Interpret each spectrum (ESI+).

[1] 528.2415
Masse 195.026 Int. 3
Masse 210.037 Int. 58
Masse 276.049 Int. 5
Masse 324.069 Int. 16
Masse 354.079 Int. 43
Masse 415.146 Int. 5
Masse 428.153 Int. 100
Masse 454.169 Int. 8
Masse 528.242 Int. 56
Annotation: Tentative composition C23H39NNaO11+. Another ion of the same compound would help confirm this. (p = 0.69). RT = 384 s.
Assigned peaks: m/z 210.037 C7H9NNaO5+; m/z 324.069 C12H15NNaO8+; m/z 354.079 C13H17NNaO9+; m/z 428.153 C17H27NNaO10+; m/z 454.169 C19H29NNaO10+ (loss of C4H10O); m/z 528.242 C23H39NNaO11+ (precursor)

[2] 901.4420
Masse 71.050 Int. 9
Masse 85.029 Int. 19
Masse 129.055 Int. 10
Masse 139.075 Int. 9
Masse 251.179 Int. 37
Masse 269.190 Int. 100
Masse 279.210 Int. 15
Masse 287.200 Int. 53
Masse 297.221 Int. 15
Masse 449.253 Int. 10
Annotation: Likely formula C44H68O19 ([M+H]+, ion C44H69O19+). Class: Steroids and steroid derivatives. (p = 0.84). RT = 381 s.
Assigned peaks: m/z 71.050 C4H7O+; m/z 85.029 C4H5O2+; m/z 139.075 C8H11O2+; m/z 279.210 C21H27+; m/z 297.221 C21H29O+; m/z 449.253 C25H37O7+

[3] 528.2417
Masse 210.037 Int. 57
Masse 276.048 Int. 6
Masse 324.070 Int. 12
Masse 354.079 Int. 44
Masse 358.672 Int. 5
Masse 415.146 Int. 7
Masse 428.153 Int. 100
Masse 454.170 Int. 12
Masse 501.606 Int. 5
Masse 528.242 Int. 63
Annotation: Tentative composition C23H39NNaO11+. Another ion of the same compound would help confirm this. (p = 0.70). RT = 385 s.
Assigned peaks: m/z 210.037 C7H9NNaO5+; m/z 324.070 C12H15NNaO8+; m/z 354.079 C13H17NNaO9+; m/z 428.153 C17H27NNaO10+; m/z 528.242 C23H39NNaO11+ (precursor)

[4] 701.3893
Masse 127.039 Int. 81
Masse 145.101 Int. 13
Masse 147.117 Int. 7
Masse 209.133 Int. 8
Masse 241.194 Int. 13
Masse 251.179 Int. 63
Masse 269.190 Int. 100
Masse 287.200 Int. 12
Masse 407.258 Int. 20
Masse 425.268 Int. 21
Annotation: Tentative composition C39H57O11+. (p = 0.59). RT = 386 s.
Assigned peaks: m/z 145.101 C11H13+; m/z 147.117 C11H15+; m/z 209.133 C16H17+; m/z 241.194 C18H25+; m/z 407.258 C27H35O3+; m/z 425.268 C27H37O4+

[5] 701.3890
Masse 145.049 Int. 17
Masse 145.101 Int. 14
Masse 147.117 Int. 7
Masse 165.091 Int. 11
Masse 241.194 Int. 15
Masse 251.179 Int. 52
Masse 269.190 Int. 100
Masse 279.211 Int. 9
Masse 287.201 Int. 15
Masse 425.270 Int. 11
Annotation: Tentative composition C39H57O11+. (p = 0.76). RT = 383 s.
Assigned peaks: m/z 145.101 C11H13+; m/z 147.117 C11H15+; m/z 165.091 C10H13O2+; m/z 279.211 C21H27+; m/z 425.270 C27H37O4+

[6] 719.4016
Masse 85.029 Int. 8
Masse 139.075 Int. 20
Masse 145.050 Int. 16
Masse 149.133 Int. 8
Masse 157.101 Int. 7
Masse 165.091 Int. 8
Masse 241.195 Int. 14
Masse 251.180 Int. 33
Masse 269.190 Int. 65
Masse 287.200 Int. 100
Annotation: Small ions: 165.091 C10H13O2+, 157.101 C12H13+. No formula scored well. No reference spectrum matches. RT = 384 s

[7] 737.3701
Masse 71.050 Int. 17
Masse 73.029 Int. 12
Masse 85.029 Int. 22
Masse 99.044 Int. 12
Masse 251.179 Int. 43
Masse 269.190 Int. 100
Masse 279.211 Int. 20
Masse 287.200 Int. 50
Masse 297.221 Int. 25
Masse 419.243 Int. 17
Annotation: Tentative composition C36H58NaO14+. Another ion of the same compound would help confirm this. (p = 0.67). RT = 388 s.
Assigned peaks: m/z 71.050 C4H7O+; m/z 73.029 C3H5O2+; m/z 85.029 C4H5O2+; m/z 99.044 C5H7O2+; m/z 279.211 C21H27+; m/z 297.221 C21H29O+; m/z 419.243 C24H35O6+

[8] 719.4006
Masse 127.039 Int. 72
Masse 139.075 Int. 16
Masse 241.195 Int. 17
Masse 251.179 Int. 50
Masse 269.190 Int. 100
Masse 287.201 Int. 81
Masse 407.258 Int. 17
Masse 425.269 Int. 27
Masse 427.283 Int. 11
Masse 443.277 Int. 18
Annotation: Tentative composition C39H59O12+. This scan alone may not settle the call. (p = 0.66). RT = 385 s.
Assigned peaks: m/z 139.075 C8H11O2+; m/z 241.195 C18H25+; m/z 407.258 C27H35O3+; m/z 425.269 C27H37O4+; m/z 427.283 C27H39O4+

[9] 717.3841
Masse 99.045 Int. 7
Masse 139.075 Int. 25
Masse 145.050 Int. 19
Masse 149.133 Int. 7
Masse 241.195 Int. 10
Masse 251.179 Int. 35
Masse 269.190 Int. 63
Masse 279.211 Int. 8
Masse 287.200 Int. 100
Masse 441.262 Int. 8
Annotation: Candidate ion formulas, none certain: C39H57O12+, score 0.77. If right, neutral C39H56O12, [M+H]+. Assuming C39H57O12+: fragments: 279.211 C21H27+, 241.195 C18H25+, 149.133 C11H17+, 139.075 C8H11O2+, 99.045 C5H7O2+. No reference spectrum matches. RT = 388 s

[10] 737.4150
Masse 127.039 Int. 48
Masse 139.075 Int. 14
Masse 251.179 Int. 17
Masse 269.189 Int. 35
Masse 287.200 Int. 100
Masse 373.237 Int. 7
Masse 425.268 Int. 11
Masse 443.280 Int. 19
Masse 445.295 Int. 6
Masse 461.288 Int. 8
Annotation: Small ions: 139.075 C8H11O2+. Candidate ion formulas, none certain: C45H57N2O7+, score 0.18. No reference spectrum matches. RT = 385 s

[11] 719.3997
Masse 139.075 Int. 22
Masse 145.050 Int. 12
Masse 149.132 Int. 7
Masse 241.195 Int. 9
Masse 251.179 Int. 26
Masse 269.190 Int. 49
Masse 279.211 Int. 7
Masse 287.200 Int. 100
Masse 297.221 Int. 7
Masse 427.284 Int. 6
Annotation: Tentative composition C39H59O12+. This scan alone may not settle the call. (p = 0.88). RT = 381 s.
Assigned peaks: m/z 139.075 C8H11O2+; m/z 149.132 C11H17+; m/z 241.195 C18H25+; m/z 279.211 C21H27+; m/z 297.221 C21H29O+; m/z 427.284 C27H39O4+

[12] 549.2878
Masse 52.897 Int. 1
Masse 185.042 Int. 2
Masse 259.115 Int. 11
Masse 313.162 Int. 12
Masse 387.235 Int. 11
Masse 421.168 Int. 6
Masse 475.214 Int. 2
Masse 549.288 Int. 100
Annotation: Likely formula C24H46O12 ([M+Na]+, ion C24H46NaO12+). (p = 0.84). RT = 384 s.
Assigned peaks: m/z 185.042 C6H10NaO5+; m/z 259.115 C10H20NaO6+; m/z 313.162 C14H26NaO6+; m/z 387.235 C18H36NaO7+; m/z 421.168 C16H30NaO11+; m/z 475.214 C20H36NaO11+ (loss of C4H10O); m/z 549.288 C24H46NaO12+ (precursor)

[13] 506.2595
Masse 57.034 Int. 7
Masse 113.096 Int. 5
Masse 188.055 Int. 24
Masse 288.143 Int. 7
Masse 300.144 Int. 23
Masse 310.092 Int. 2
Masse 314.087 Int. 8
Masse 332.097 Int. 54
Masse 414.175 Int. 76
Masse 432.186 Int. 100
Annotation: Tentative composition C23H40NO11+. This scan alone may not settle the call. (p = 0.78). RT = 384 s.
Assigned peaks: m/z 57.034 C3H5O+; m/z 113.096 C7H13O+; m/z 188.055 C7H10NO5+; m/z 300.144 C14H22NO6+; m/z 332.097 C13H18NO9+; m/z 432.186 C19H30NO10+ (loss of C4H10O)

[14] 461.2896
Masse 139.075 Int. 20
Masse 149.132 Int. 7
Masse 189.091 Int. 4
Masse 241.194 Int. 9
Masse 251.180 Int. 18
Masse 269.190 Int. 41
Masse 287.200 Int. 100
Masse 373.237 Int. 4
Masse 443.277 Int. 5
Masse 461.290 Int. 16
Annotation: Likely formula C27H40O6 ([M+H]+, ion C27H41O6+). Class: Steroids and steroid derivatives. (p = 0.86). RT = 387 s.
Assigned peaks: m/z 139.075 C8H11O2+; m/z 149.132 C11H17+; m/z 189.091 C12H13O2+; m/z 241.194 C18H25+; m/z 461.290 C27H41O6+ (precursor)

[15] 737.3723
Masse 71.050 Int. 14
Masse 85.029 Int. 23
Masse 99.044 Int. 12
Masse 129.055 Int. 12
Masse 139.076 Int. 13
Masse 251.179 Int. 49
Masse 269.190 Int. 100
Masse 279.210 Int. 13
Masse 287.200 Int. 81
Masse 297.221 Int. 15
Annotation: Small ions: 139.076 C8H11O2+, 99.044 C5H7O2+, 85.029 C4H5O2+. Candidate ion formulas, none certain: C38H57O14+, score 0.26. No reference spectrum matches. RT = 380 s

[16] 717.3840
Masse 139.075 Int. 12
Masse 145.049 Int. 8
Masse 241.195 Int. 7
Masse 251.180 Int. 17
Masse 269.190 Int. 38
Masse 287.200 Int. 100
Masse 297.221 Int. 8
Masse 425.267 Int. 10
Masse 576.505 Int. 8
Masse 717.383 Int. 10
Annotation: No formula scored well. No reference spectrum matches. RT = 383 s

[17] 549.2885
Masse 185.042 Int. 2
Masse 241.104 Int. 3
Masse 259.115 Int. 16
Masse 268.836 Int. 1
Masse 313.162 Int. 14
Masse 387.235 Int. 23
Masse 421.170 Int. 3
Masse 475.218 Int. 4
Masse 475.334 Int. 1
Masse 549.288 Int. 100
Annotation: Likely formula C24H46O12 ([M+Na]+, ion C24H46NaO12+). (p = 0.84). RT = 385 s.
Assigned peaks: m/z 185.042 C6H10NaO5+; m/z 241.104 C10H18NaO5+; m/z 259.115 C10H20NaO6+; m/z 313.162 C14H26NaO6+; m/z 387.235 C18H36NaO7+; m/z 549.288 C24H46NaO12+ (precursor)

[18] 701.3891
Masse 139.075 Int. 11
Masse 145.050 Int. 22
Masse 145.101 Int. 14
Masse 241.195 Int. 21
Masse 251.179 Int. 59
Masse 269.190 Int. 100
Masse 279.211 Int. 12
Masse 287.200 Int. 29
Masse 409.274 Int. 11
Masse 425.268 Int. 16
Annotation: Tentative composition C39H57O11+. (p = 0.76). RT = 381 s.
Assigned peaks: m/z 139.075 C8H11O2+; m/z 145.101 C11H13+; m/z 241.195 C18H25+; m/z 279.211 C21H27+; m/z 409.274 C27H37O3+; m/z 425.268 C27H37O4+

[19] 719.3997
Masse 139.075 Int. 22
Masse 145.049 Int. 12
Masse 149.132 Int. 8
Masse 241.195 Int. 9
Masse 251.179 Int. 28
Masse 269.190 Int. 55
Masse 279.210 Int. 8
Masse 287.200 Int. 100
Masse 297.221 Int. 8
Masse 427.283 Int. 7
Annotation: Tentative composition C39H59O12+. This scan alone may not settle the call. (p = 0.84). RT = 382 s.
Assigned peaks: m/z 139.075 C8H11O2+; m/z 149.132 C11H17+; m/z 241.195 C18H25+; m/z 279.210 C21H27+; m/z 297.221 C21H29O+

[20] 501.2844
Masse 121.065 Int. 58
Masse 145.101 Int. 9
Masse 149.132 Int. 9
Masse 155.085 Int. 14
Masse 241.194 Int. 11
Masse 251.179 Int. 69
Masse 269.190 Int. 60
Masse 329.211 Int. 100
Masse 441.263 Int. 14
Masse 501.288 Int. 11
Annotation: Tentative composition C29H41O7+. (p = 0.78). RT = 382 s.
Assigned peaks: m/z 121.065 C8H9O+; m/z 145.101 C11H13+; m/z 149.132 C11H17+; m/z 155.085 C12H11+; m/z 241.194 C18H25+; m/z 329.211 C21H29O3+; m/z 441.263 C27H37O5+ (loss of C2H4O2); m/z 501.288 C29H41O7+ (precursor)

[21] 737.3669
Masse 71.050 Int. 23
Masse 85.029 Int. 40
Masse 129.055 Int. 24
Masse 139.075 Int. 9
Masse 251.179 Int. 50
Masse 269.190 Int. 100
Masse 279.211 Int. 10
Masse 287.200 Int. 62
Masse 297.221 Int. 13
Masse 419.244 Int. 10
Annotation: Small ions: 139.075 C8H11O2+, 85.029 C4H5O2+, 71.050 C4H7O+. Candidate ion formulas, none certain: C45H53O9+, score 0.45. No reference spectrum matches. RT = 387 s

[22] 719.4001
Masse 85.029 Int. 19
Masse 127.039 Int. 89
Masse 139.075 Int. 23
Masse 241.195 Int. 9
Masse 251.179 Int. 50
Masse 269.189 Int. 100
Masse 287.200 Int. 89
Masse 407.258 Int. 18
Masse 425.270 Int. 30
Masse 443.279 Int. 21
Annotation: Small ions: 85.029 C4H5O2+. No formula scored well. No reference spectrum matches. RT = 386 s

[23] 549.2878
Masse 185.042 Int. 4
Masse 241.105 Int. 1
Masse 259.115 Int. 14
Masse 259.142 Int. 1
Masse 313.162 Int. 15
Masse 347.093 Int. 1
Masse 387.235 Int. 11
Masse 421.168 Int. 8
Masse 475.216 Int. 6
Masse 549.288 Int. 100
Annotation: Likely formula C24H46O12 ([M+Na]+, ion C24H46NaO12+). (p = 0.84). RT = 380 s.
Assigned peaks: m/z 185.042 C6H10NaO5+; m/z 259.115 C10H20NaO6+; m/z 313.162 C14H26NaO6+; m/z 387.235 C18H36NaO7+; m/z 421.168 C16H30NaO11+; m/z 475.216 C20H36NaO11+ (loss of C4H10O); m/z 549.288 C24H46NaO12+ (precursor)

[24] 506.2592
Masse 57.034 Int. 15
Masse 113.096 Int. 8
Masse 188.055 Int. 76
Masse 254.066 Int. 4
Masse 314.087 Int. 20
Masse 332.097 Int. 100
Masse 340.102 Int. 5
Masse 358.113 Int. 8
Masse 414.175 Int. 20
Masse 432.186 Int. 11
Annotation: Tentative composition C23H40NO11+. This scan alone may not settle the call. (p = 0.78). RT = 387 s.
Assigned peaks: m/z 57.034 C3H5O+; m/z 113.096 C7H13O+; m/z 188.055 C7H10NO5+; m/z 254.066 C11H12NO6+; m/z 332.097 C13H18NO9+; m/z 432.186 C19H30NO10+ (loss of C4H10O)

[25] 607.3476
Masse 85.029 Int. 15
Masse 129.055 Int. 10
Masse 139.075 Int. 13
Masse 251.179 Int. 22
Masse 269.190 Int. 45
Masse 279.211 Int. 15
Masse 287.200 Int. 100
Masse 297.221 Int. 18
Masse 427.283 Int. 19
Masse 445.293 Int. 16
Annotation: Likely formula C33H50O10 ([M+H]+, ion C33H51O10+). Class: Steroids and steroid derivatives. (p = 0.72). RT = 386 s.
Assigned peaks: m/z 85.029 C4H5O2+; m/z 139.075 C8H11O2+; m/z 279.211 C21H27+; m/z 297.221 C21H29O+; m/z 427.283 C27H39O4+

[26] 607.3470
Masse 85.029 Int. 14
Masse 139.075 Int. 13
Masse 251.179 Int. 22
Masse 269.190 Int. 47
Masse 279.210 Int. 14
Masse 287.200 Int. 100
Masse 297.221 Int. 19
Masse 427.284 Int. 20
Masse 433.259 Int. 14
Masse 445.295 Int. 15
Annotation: Likely formula C33H50O10 ([M+H]+, ion C33H51O10+). Class: Steroids and steroid derivatives. (p = 0.72). RT = 381 s.
Assigned peaks: m/z 85.029 C4H5O2+; m/z 139.075 C8H11O2+; m/z 279.210 C21H27+; m/z 297.221 C21H29O+; m/z 427.284 C27H39O4+; m/z 433.259 C25H37O6+; m/z 445.295 C27H41O5+

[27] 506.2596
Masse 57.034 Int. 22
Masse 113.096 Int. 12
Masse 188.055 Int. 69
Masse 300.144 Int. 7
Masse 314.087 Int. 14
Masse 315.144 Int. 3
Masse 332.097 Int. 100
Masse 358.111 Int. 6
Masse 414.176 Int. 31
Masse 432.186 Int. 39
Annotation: Tentative composition C23H40NO11+. This scan alone may not settle the call. (p = 0.78). RT = 385 s.
Assigned peaks: m/z 57.034 C3H5O+; m/z 113.096 C7H13O+; m/z 188.055 C7H10NO5+; m/z 300.144 C14H22NO6+; m/z 332.097 C13H18NO9+; m/z 432.186 C19H30NO10+ (loss of C4H10O)

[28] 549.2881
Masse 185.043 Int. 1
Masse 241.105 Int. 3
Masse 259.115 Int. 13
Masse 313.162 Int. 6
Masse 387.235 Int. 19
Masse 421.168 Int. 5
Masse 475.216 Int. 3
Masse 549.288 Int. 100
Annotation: Likely formula C24H46O12 ([M+Na]+, ion C24H46NaO12+). (p = 0.84). RT = 386 s.
Assigned peaks: m/z 185.043 C6H10NaO5+; m/z 241.105 C10H18NaO5+; m/z 259.115 C10H20NaO6+; m/z 313.162 C14H26NaO6+; m/z 387.235 C18H36NaO7+; m/z 421.168 C16H30NaO11+; m/z 475.216 C20H36NaO11+ (loss of C4H10O); m/z 549.288 C24H46NaO12+ (precursor)

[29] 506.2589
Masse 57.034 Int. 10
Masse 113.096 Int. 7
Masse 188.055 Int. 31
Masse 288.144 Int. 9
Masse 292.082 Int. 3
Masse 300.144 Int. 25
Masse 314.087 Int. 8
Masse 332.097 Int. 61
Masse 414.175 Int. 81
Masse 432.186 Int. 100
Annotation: Tentative composition C23H40NO11+. This scan alone may not settle the call. (p = 0.78). RT = 383 s.
Assigned peaks: m/z 57.034 C3H5O+; m/z 113.096 C7H13O+; m/z 188.055 C7H10NO5+; m/z 288.144 C13H22NO6+; m/z 300.144 C14H22NO6+; m/z 332.097 C13H18NO9+; m/z 432.186 C19H30NO10+ (loss of C4H10O)

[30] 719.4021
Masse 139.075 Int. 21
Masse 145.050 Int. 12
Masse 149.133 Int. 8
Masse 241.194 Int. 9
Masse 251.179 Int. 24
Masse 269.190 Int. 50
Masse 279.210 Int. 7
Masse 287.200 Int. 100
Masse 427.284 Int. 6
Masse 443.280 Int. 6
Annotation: Small ions: 149.133 C11H17+. No formula scored well. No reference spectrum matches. RT = 380 s

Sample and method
Organism: Arisaema triphyllum
Instrument: Orbitrap Fusion
Sample: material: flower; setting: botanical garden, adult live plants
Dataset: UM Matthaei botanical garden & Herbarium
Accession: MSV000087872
